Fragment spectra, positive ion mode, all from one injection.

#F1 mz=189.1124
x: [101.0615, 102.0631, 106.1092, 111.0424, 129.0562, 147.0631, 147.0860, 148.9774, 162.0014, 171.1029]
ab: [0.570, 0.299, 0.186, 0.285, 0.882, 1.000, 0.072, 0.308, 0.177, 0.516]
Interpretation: Best ion formula, uncertain: C9H17O4+. A better scan would help confirm this. Much of the strong signal is not assigned to this ion. Retention 6.6 min.

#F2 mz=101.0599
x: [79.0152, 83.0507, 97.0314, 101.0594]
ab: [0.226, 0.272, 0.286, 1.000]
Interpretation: Best ion formula, uncertain: C5H9O2+. A better scan would help confirm this. Retention 6.6 min.

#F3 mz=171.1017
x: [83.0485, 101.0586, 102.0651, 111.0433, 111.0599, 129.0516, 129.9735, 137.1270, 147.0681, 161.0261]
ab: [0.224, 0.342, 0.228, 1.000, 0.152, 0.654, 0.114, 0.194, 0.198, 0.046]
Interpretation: Composition C9H15O3+; not identified further. A better scan would help confirm this. (p = 0.98). Retention 6.6 min.
Annotated peaks: 111.0433: C6H7O2+ loss of C3H8O; 101.0586: C5H9O2+ loss of C4H6O; 83.0485: C5H7O+ loss of C4H8O2

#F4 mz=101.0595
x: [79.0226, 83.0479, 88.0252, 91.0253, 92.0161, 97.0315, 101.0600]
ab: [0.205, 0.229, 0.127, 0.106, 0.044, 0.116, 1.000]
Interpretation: Best ion formula, uncertain: C5H9O2+. A better scan would help confirm this. Retention 6.7 min.

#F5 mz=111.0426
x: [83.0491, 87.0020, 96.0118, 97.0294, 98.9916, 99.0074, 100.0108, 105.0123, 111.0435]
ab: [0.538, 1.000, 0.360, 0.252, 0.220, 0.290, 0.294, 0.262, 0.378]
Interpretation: No annotation. Retention 6.7 min.

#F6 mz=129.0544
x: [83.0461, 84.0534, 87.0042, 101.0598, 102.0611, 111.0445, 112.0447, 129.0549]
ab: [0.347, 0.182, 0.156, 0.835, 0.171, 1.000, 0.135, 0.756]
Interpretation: Ion C6H9O3+, likely [M+H]+ of C6H8O3; structure open. A better scan would help confirm this. (p = 0.80). Retention 6.7 min.
Annotated peaks: 129.0549: C6H9O3+ precursor; 111.0445: C6H7O2+ loss of H2O; 101.0598: C5H9O2+ loss of CO
Candidates for C6H8O3 [M+H]+, with the chance of each: 3-(2-hydroxyethyl)-2H-furan-5-one, O=C1C=C(CCO)CO1, p=7%; 2-methyl-3-oxooxolane-2-carbaldehyde, CC1(C=O)OCCC1=O, p=4%; 5-hydroxy-6-methyl-4H-pyran-3-one, CC1=C(O)CC(=O)CO1, p=3%; not listed, p=86%

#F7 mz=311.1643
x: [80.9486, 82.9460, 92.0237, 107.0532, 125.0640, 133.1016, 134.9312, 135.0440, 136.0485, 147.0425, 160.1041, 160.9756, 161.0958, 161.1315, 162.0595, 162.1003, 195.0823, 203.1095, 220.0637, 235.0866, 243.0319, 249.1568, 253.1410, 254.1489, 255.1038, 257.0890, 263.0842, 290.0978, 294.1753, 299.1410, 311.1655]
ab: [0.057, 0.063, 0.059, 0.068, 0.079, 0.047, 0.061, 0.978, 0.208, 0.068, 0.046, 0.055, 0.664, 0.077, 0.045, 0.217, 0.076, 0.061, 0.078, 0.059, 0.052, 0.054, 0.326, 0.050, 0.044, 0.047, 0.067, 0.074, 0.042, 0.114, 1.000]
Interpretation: [M+H]+ of C20H22O3; a weak lead is Avobenzone, COc1ccc(C(=O)CC(=O)c2ccc(C(C)(C)C)cc2)cc1 or something close to it. Class: Linear 1,3-diarylpropanoids. (p = 0.69). Retention 6.8 min.
Annotated peaks: 311.1655: C20H23O3+ precursor; 161.1315: C12H17+ loss of C8H6O3; 161.0958: C11H13O+ loss of C9H10O2; 147.0425: C9H7O2+ loss of C11H16O; 135.0440: C8H7O2+ loss of C12H16O; 133.1016: C10H13+ loss of C10H10O3
Candidates for C20H22O3 [M+H]+, with the chance of each: Avobenzone, COc1ccc(C(=O)CC(=O)c2ccc(C(C)(C)C)cc2)cc1, p=34%; 1-(3-tert-butylphenyl)-3-(4-methoxyphenyl)propane-1,3-dione, COc1ccc(C(=O)CC(=O)c2cccc(C(C)(C)C)c2)cc1, p=15%; not listed, p=51%

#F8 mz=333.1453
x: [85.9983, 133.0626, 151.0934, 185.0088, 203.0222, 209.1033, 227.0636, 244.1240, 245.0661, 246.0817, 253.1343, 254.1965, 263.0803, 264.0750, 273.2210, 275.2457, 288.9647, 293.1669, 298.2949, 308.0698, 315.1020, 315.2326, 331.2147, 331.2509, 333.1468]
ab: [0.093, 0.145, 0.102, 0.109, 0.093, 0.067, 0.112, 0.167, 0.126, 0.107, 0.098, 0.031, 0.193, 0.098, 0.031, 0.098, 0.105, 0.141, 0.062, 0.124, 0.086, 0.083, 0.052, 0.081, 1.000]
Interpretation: Composition C20H22NaO3+; not identified further. This ion alone may not settle the call. Retention 6.8 min.

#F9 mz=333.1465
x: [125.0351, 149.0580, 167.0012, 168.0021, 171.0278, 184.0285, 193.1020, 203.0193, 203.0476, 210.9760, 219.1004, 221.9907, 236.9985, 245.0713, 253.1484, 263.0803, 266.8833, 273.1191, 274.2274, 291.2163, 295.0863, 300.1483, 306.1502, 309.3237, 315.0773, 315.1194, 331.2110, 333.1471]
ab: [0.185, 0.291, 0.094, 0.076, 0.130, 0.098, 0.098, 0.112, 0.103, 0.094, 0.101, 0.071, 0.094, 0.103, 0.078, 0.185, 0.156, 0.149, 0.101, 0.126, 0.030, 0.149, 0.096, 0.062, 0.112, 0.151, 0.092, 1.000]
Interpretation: Composition C20H22NaO3+; not identified further. This ion alone may not settle the call. Retention 6.8 min.

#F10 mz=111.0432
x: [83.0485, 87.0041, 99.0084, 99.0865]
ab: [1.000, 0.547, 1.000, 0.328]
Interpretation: Composition C6H7O2+; not identified further. Possibly formed in the source. Retention 6.8 min.

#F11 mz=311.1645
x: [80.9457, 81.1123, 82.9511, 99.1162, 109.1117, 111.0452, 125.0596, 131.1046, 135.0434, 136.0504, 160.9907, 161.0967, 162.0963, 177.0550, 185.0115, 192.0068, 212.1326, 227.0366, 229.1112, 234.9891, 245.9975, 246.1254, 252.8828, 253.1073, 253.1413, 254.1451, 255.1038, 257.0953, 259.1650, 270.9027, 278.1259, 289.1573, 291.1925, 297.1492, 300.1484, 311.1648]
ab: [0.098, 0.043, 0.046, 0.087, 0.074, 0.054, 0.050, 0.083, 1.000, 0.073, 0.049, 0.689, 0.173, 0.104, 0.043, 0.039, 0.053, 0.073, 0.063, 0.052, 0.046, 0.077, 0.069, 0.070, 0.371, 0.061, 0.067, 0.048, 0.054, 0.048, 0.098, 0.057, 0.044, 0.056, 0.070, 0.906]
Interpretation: Tentatively Avobenzone, COc1ccc(C(=O)CC(=O)c2ccc(C(C)(C)C)cc2)cc1 (C20H22O3, [M+H]+). Class: Linear 1,3-diarylpropanoids. (p = 0.61). Retention 6.8 min.
Annotated peaks: 311.1648: C20H23O3+ precursor; 297.1492: C19H21O3+ loss of CH2; 177.0550: C10H9O3+ loss of C10H14; 161.0967: C11H13O+ loss of C9H10O2; 135.0434: C8H7O2+ loss of C12H16O; 125.0596: C7H9O2+ loss of C13H14O; 111.0452: C6H7O2+; 99.1162: C7H15+
Candidates for C20H22O3 [M+H]+, with the chance of each: Avobenzone, COc1ccc(C(=O)CC(=O)c2ccc(C(C)(C)C)cc2)cc1, p=61%; not listed, p=39%

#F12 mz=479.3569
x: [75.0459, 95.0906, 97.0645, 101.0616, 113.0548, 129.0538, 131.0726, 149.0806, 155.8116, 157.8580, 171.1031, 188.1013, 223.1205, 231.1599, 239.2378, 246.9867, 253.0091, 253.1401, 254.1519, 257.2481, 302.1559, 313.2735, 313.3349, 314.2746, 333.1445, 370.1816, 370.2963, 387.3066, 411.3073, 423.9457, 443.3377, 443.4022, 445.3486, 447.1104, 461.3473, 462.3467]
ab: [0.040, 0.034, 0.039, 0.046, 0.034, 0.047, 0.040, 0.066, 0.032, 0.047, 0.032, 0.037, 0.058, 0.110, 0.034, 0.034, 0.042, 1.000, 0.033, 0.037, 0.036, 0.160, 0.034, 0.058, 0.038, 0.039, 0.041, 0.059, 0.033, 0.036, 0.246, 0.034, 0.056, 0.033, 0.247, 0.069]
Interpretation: Best ion formula, uncertain: C25H51O8+. A better scan would help confirm this. Much of the strong signal is not assigned to this ion. Retention 6.9 min.

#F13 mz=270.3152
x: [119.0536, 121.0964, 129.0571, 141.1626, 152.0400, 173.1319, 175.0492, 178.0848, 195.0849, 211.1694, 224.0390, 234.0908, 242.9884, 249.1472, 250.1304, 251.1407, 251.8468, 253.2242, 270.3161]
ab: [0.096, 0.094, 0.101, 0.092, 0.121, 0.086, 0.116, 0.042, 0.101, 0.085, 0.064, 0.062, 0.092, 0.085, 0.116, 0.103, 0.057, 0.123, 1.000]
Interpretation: Best ion formula, uncertain: C18H40N+. A better scan would help confirm this. Retention 6.9 min.

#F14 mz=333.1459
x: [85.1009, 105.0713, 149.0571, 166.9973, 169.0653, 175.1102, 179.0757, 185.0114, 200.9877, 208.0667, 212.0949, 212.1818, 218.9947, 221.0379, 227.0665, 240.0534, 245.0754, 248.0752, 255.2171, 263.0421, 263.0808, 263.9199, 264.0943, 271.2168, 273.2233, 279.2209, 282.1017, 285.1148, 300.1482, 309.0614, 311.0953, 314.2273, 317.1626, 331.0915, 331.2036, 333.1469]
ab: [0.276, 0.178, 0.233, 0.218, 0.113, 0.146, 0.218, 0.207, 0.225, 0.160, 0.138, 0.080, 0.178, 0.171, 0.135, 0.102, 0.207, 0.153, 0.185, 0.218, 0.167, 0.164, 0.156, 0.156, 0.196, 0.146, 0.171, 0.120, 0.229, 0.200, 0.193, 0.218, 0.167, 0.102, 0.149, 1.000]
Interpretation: Composition C20H22NaO3+; not identified further. This ion alone may not settle the call. Much of the strong signal is not assigned to this ion. Retention 6.9 min.

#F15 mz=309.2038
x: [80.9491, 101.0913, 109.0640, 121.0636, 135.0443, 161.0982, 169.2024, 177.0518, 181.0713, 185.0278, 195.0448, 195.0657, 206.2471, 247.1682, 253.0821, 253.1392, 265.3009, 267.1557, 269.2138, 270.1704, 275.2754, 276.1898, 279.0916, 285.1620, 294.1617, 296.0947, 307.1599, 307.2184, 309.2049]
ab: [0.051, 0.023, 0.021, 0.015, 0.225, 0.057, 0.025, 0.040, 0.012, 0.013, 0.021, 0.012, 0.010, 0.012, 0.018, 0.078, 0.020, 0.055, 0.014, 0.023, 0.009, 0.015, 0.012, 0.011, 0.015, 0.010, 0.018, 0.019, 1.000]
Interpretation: Composition C16H30NaO4+; not identified further. This ion alone may not settle the call. Retention 6.9 min.

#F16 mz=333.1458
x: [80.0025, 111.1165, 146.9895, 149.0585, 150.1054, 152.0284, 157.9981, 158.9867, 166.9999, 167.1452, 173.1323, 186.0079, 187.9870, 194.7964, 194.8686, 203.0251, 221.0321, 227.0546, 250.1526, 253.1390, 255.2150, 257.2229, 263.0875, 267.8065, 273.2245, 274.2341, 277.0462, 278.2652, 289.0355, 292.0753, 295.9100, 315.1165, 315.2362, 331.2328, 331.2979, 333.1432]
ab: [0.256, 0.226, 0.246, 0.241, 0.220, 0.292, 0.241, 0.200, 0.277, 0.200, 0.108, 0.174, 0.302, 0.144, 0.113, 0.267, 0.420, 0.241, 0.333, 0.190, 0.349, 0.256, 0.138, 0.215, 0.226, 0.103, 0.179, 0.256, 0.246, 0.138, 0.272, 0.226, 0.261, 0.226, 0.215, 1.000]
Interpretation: Composition C20H22NaO3+; not identified further. This ion alone may not settle the call. Much of the strong signal is not assigned to this ion. Retention 6.9 min.

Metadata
Source given for the study: Homo sapiens
Instrument: maXis
Study design: Personal beauty products brought in by volunteers were analysed by LC-MS/MS to catalogue ingredients that later appear on skin. The products were sampled before the study (T0) and when volunteers returned to their normal routine (weeks 7-9). Each run is one product from one volunteer.
Sample metadata: material: personal beauty product; method: UPLC-Q-TOF maXis positive mode
Dataset: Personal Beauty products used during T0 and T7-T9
